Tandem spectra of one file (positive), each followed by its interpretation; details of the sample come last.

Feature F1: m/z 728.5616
# +++ (over 20%)
339.289 [C21H39O3+], 340.293, 184.073 [C5H15NO4P+], 292.300 [C20H38N+]
# ++ (5 to 20%)
390.277 [C20H41NO4P+], 293.303, 391.280
# + (up to 5%)
341.295, 95.086, 310.310, 135.117, 121.101, 265.253, 109.101
Annotation: Probably PE O-36:3, C41H78NO7P, as [M+H]+. RT 3402 s.

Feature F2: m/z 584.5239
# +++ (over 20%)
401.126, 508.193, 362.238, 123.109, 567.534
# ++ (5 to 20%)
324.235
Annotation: Tentative composition C35H70NO5+. This scan alone may not settle the call. RT 3428 s.

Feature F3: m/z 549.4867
# +++ (over 20%)
549.487 [C35H65O4+ precursor], 95.086 [C7H11+], 109.101 [C8H13+], 97.101 [C7H13+], 264.268
# ++ (5 to 20%)
121.101 [C9H13+], 135.117 [C10H15+], 123.117 [C9H15+], 265.267, 111.117 [C8H15+], 211.205 [C14H27O+], 137.132 [C10H17+], 149.132 [C11H17+], 237.221 [C16H29O+], 107.086 [C8H11+], 93.070 [C7H9+], 247.242 [C18H31+]
# + (up to 5%)
151.148 [C11H19+], 239.236 [C16H31O+], 163.148 [C12H19+], 282.279, 219.210 [C16H27+], 252.268, 165.163 [C12H21+], 283.283, 111.080, 193.195, 125.132
Annotation: C35H65O4+; most likely C35H66O5 as [M+H-H2O]+. No structure assigned. This scan alone may not settle the call. RT 3430 s.

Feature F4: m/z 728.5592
# +++ (over 20%)
392.296 [C27H38NO+], 390.242, 364.261 [C18H39NO4P+], 710.549 [C41H77NO6P+], 337.252 [C24H33O+]
# ++ (5 to 20%)
339.311, 365.272 [C25H35NO+•]
Annotation: Tentative composition C41H79NO7P+. RT 3459 s.

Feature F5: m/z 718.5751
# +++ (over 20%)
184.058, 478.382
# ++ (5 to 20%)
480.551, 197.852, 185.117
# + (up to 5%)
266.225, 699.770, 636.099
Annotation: Tentative composition C40H81NO7P+. This scan alone may not settle the call. RT 3466 s.

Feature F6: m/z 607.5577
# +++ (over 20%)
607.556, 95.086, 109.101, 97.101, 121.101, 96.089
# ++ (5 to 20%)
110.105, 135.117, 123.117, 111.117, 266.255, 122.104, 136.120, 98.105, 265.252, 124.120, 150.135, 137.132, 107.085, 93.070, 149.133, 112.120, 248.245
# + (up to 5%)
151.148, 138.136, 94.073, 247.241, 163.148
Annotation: Small ions: 163.148 C12H19+, 151.148 C11H19+, 149.133 C11H17+, 137.132 C10H17+, 135.117 C10H15+, 123.117 C9H15+, 121.101 C9H13+, 111.117 C8H15+, 109.101 C8H13+, 107.085 C8H11+, 97.101 C7H13+, 95.086 C7H11+, 93.070 C7H9+. RT 3471 s.

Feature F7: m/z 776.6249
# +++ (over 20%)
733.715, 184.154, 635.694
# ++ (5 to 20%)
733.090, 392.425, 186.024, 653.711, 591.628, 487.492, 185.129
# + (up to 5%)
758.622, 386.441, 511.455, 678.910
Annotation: Tentative composition C43H86NO10+. Some main peaks are unassigned, so the spectrum may be mixed. RT 3476 s.

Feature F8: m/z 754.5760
# +++ (over 20%)
392.307, 364.261 [C18H39NO4P+], 613.604, 363.345, 736.598, 391.330
# ++ (5 to 20%)
393.293, 390.299 [C24H40NO3+]
# + (up to 5%)
695.546, 735.681, 365.288
Annotation: Tentative composition C43H81NO7P+. This scan alone may not settle the call. RT 3486 s.

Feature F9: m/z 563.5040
# +++ (over 20%)
95.086 [C7H11+], 563.502 [C36H67O4+ precursor], 109.101 [C8H13+], 121.101 [C9H13+], 97.101 [C7H13+], 135.117 [C10H15+], 123.117 [C9H15+]
# ++ (5 to 20%)
111.117 [C8H15+], 149.132 [C11H17+], 137.133 [C10H17+], 107.086 [C8H11+], 278.284, 93.070 [C7H9+], 264.268, 251.237 [C17H31O+], 151.148 [C11H19+], 233.226 [C17H29+], 239.236 [C16H31O+], 279.287, 265.256, 111.080 [C7H11O+], 163.148 [C12H19+]
# + (up to 5%)
165.164 [C12H21+], 153.127 [C10H17O+], 225.221 [C15H29O+], 125.132 [C9H17+], 139.112 [C9H15O+], 247.241
Annotation: Tentative composition C36H67O4+. RT 3509 s.

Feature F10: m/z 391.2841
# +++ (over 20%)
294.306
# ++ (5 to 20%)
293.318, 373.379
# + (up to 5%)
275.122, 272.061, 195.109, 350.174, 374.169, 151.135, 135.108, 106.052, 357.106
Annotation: Tentative composition C24H39O4+. Some main peaks are unassigned, so the spectrum may be mixed. RT 3531 s.

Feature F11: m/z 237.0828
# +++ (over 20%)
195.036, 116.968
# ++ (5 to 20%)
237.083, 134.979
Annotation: Probably not a sample metabolite as such: calcium adduct ion, CaC8H21O3S+. RT 3553 s.

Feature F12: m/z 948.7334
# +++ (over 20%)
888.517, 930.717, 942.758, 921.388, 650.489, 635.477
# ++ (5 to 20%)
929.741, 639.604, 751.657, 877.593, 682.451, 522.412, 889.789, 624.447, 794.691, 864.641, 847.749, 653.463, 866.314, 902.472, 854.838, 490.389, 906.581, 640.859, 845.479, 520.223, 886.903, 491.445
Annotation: Ion formula C52H102NO13+; adduct and structure open. This scan alone may not settle the call. RT 3558 s.

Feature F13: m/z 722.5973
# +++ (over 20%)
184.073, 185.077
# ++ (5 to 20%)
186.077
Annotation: A weak lead: PC O-32:0, C40H82NO7P, [M+H]+. The selected precursor is its M+2 isotope peak. RT 3564 s.

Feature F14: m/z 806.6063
# +++ (over 20%)
361.273 [C23H37O3+], 184.073 [C5H15NO4P+], 446.338 [C24H49NO4P+], 415.319 [C27H43O3+], 348.361 [C24H46N+], 203.179 [C15H23+], 133.101 [C10H13+], 387.289 [C25H39O3+], 119.085 [C9H11+]
# ++ (5 to 20%)
121.101 [C9H13+], 93.070 [C7H9+], 105.070 [C8H9+], 95.086 [C7H11+], 107.085 [C8H11+], 146.981, 131.085 [C10H11+], 129.055 [C6H9O3+], 91.054 [C7H7+], 269.226 [C20H29+], 147.117 [C11H15+], 117.070 [C9H9+], 135.117 [C10H15+], 109.101 [C8H13+], 366.372 [C24H48NO+], 157.101 [C12H13+], 294.315 [C20H40N+], 389.305 [C25H41O3+], 145.099
Annotation: Tentative composition C47H85NO7P+. RT 3598 s.

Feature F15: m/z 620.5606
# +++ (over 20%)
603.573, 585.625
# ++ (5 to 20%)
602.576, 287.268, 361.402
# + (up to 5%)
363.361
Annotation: Tentative composition C39H74NO4+. Another ion of the same compound would help confirm this. Some main peaks are unassigned, so the spectrum may be mixed. RT 3633 s.

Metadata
Organism: Homo sapiens
Instrument: LTQ Orbitrap Velos
Run details: material: cultured lung cells, lipid extract; extract: MPLEx chloroform/methanol, organic phase (lipids); method: lipidomics LC-MS/MS, positive mode, C18 column, LTQ Orbitrap Velos; treatment: pandemic H1N1 influenza virus (Cal04); time: 7 h; strain: Calu-3
Title: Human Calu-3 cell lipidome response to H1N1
